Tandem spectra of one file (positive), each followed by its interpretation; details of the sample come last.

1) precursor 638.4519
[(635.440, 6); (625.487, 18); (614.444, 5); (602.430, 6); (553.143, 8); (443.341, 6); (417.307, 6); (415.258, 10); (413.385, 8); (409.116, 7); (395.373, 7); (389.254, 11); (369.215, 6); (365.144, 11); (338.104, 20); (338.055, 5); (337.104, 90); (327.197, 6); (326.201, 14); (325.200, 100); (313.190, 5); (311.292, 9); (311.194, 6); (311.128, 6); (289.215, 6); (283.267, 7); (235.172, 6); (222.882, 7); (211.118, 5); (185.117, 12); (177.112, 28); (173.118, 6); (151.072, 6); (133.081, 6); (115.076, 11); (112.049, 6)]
Low-mass fragments fit 115.076 C6H11O2+, 112.049 C4H6N3O+. Elutes at 8.7 min.

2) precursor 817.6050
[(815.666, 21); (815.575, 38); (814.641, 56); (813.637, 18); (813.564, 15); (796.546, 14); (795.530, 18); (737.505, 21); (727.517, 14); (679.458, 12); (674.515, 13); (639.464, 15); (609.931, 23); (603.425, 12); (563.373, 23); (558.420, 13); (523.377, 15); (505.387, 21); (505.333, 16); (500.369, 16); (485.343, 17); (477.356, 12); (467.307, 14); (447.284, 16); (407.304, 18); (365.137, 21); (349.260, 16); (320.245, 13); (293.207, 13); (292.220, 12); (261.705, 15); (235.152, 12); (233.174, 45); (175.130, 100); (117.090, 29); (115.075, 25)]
Low-mass fragments fit 115.075 C6H11O2+. Elutes at 10.3 min.

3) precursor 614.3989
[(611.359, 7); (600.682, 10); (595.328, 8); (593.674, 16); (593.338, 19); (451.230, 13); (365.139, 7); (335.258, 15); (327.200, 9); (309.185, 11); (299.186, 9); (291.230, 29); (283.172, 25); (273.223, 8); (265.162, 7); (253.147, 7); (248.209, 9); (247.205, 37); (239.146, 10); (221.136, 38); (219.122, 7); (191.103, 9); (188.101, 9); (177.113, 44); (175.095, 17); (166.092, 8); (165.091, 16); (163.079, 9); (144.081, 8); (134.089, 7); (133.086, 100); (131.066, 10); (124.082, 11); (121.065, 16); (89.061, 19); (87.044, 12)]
Low-mass fragments fit 144.081 C10H10N+, 121.065 C8H9O+, 87.044 C4H7O2+. Elutes at 6.8 min.

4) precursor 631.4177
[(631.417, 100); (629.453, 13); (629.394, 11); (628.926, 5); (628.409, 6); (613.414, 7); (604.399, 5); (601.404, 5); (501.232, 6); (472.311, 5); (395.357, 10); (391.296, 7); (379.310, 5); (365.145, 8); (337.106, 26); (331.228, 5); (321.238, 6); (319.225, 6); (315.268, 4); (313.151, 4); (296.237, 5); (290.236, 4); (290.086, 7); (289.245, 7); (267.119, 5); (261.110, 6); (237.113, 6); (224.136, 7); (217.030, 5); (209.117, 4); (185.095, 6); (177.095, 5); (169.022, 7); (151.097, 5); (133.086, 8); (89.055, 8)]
Low-mass fragments fit 151.097 C7H11N4+, 133.086 C6H13O3+. Elutes at 8.4 min.

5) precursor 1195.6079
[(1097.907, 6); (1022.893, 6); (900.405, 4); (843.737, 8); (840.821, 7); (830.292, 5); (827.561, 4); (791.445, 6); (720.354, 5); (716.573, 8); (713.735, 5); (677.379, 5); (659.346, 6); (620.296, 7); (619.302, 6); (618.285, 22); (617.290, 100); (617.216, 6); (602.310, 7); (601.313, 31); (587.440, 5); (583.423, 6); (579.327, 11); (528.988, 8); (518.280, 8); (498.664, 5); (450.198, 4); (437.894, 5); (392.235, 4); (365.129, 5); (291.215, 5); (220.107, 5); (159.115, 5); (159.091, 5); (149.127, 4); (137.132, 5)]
Low-mass fragments fit 159.091 C10H11N2+, 137.132 C10H17+. Elutes at 8.6 min.

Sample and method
Organism: Homo sapiens
MS platform: maXis
Study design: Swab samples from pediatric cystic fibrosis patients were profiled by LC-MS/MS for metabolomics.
Clinical group: pediatric cystic fibrosis
Method: maXis LC-MS/MS
Project: Pediatric CF samples
Tags: Cystic fibrosis, pediatric
